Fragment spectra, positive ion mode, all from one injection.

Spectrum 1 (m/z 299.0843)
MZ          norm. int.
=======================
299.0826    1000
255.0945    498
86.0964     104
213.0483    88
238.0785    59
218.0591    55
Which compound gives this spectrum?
Losses from the precursor: CO2 to 255.0945. Candidate ion formulas, none certain: C16H15N2O2S+ 0.69; C10H16N2NaO7+ 0.30. The first would be C16H14N2O2S as [M+H]+. Assuming C16H15N2O2S+: main product ions: 255.0945 C15H15N2S+, 213.0483 C12H9N2S+. Retention 169 s.

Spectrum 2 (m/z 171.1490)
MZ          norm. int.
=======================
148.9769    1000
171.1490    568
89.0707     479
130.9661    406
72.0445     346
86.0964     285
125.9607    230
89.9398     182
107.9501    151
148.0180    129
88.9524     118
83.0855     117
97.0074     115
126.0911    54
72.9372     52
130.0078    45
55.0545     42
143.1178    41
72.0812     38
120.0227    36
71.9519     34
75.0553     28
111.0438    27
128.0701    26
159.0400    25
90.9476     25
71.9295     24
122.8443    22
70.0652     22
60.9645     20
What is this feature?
Tentative composition C9H19N2O+. Much of the strong signal is not assigned to this ion. Retention 163 s.

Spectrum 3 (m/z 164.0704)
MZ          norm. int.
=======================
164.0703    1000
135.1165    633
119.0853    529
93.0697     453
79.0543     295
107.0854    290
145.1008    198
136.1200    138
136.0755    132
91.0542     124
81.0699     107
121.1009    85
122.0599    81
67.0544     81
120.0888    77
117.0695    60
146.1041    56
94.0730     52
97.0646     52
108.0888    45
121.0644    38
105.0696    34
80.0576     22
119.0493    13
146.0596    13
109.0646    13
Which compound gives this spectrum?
Losses from the precursor: CO to 136.0755, C2H2O to 122.0599. Composition C9H10NO2+; not identified further. This scan alone may not settle the call. Retention 160 s.

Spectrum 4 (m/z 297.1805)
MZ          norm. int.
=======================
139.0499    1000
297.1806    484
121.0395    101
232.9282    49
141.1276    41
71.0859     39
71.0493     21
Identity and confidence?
Ion C15H25N2O4+, likely [M+H]+ of C15H24N2O4; structure open. This scan alone may not settle the call. Retention 166 s.
Chance of each structure for C15H24N2O4 [M+H]+: CCOC(=O)c1cnn(C)c1COC1CCCC(OC)C1 (0.10); not listed (0.90)

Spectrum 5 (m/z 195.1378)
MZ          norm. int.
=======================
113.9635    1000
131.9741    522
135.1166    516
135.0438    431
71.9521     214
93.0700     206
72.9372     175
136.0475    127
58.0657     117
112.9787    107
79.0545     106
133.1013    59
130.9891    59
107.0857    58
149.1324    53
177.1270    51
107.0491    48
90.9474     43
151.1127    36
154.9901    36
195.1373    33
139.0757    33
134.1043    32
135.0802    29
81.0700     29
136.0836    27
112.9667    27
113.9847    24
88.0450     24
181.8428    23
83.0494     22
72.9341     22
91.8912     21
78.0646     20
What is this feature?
Losses from the precursor: C2H4O2 to 135.1166. Ion C12H19O2+, likely [M+H]+ of C12H18O2; structure open. Much of the strong signal is not assigned to this ion. Retention 161 s.

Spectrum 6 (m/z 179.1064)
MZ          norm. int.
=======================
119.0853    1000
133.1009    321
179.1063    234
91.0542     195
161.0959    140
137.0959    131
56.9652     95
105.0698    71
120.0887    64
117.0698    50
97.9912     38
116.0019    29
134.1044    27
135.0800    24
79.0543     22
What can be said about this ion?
Losses from the precursor: H2O to 161.0959, C2H2O to 137.0959, CH2O2 to 133.1009, C2H4O2 to 119.0853. Peaks explained: 133.1009 C10H13+, 119.0853 C9H11+. Ion C11H15O2+, likely [M+H]+ of C11H14O2; structure open. Retention 163 s.

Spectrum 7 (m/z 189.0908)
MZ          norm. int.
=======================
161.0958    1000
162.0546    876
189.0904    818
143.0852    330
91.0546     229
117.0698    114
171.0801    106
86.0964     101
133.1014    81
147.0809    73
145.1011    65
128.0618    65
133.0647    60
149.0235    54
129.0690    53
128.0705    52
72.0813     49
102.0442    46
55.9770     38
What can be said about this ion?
Losses from the precursor: H2O to 171.0801, CO to 161.0958, CH2O2 to 143.0852. Small ions: 145.1011 C11H13+, 143.0852 C11H11+, 133.1014 C10H13+, 129.0690 C10H9+, 117.0698 C9H9+, 91.0546 C7H7+, 86.0964 C5H12N+. Commonly read as 91.0546 (benzyl or tropylium), though other structures fit. Retention 165 s.

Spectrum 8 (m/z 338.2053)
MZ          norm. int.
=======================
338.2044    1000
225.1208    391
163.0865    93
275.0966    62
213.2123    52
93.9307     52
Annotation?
Tentative composition C15H29N3NaO4+. This scan alone may not settle the call. Retention 159 s.
Chance of each structure for C15H29N3O4 [M+Na]+: Leu-Ala-Leu, CC(C)CC(N)C(=O)NC(C)C(=O)NC(CC(C)C)C(=O)O (0.12); not listed (0.88)

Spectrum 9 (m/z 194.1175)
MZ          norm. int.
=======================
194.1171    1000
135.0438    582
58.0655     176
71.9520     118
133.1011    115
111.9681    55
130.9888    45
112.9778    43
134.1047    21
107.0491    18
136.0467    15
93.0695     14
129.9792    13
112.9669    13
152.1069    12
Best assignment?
Losses from the precursor: C3H9N to 135.0438. Peaks explained: 135.0438 C8H7O2+, 133.1011 C10H13+, 58.0655 C3H8N+. Ion C11H16NO2+, likely [M]+ of C11H16NO2; structure open. Retention 167 s.
Chance of each structure for C11H16NO2 [M]+: (4-carboxyphenyl)methyl-trimethylazanium, C[N+](C)(C)Cc1ccc(C(=O)O)cc1 (0.48); (3-carboxyphenyl)methyl-trimethylazanium, C[N+](C)(C)Cc1cccc(C(=O)O)c1 (0.03); not listed (0.49)

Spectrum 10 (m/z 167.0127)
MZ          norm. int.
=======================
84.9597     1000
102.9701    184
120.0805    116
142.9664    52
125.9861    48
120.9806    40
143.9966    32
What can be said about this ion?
Probably not a sample metabolite as such: calcium adduct ion, CaC5H7N2O2+. Retention 171 s.

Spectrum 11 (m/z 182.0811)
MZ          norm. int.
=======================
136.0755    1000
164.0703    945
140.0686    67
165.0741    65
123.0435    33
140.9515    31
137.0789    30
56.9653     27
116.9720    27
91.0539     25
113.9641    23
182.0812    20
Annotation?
Losses from the precursor: H2O to 164.0703, CH2O2 to 136.0755. Ion C9H12NO3+, likely [M+H]+ of C9H11NO3; structure open. Retention 170 s.
Chance of each structure for C9H11NO3 [M+H]+: Tyrosine, NC(Cc1ccc(O)cc1)C(=O)O (0.13); not listed (0.87)

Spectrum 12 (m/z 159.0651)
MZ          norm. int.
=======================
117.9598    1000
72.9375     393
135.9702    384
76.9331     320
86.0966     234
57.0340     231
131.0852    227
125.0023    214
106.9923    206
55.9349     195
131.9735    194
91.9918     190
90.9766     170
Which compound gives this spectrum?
Small ions: 57.0340 C3H5O+. Retention 158 s.

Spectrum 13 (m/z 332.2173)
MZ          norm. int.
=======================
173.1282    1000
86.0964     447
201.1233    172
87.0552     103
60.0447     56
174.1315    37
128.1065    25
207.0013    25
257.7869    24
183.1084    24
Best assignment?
Assigned ions: 201.1233 C9H17N2O3+, 173.1282 C8H17N2O2+, 87.0552 C3H7N2O+, 86.0964 C5H12N+. Tentatively Ser-Ile-Leu, CCC(C)C(NC(=O)C(N)CO)C(=O)NC(CC(C)C)C(=O)O or a related isomer (C15H29N3O5, [M+H]+). Class: Carboxylic acids and derivatives. Retention 165 s.
Chance of each structure for C15H29N3O5 [M+H]+: Ser-Ile-Ile, CCC(C)C(NC(=O)C(NC(=O)C(N)CO)C(C)CC)C(=O)O (0.16); Ser-Ile-Leu, CCC(C)C(NC(=O)C(N)CO)C(=O)NC(CC(C)C)C(=O)O (0.10); Ser-Leu-Leu, CC(C)CC(NC(=O)C(CC(C)C)NC(=O)C(N)CO)C(=O)O (0.04); Ser-Leu-Ile, CCC(C)C(NC(=O)C(CC(C)C)NC(=O)C(N)CO)C(=O)O (0.04); not listed (0.66)

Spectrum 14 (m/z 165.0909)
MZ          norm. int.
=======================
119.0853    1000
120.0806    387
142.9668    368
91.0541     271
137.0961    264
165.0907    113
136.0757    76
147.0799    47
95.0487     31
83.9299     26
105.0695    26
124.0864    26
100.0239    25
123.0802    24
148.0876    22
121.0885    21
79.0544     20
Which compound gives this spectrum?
Losses from the precursor: CO to 137.0961, CH2O2 to 119.0853. Small ions: 137.0961 C9H13O+, 136.0757 C8H10NO+, 120.0806 C8H10N+, 119.0853 C9H11+, 91.0541 C7H7+. Commonly read as 120.0806 (phenylalanine immonium), 91.0541 (benzyl or tropylium), though other structures fit. Retention 164 s.

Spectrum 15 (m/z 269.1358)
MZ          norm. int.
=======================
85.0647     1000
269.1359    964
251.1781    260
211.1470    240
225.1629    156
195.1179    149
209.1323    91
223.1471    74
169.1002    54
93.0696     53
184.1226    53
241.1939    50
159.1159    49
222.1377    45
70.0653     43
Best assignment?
Tentative composition C12H22NaO5+. The call may need more than this one scan. Retention 159 s.

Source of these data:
Species: Rattus
Acquired on: Q Exactive
Preparation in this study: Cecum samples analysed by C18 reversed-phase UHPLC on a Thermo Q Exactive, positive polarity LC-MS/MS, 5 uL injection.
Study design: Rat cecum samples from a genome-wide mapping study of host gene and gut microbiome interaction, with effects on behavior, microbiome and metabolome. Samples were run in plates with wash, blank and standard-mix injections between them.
Material: cecum
Method: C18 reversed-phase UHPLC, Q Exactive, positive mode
Data set: SEED - Rat Cecum
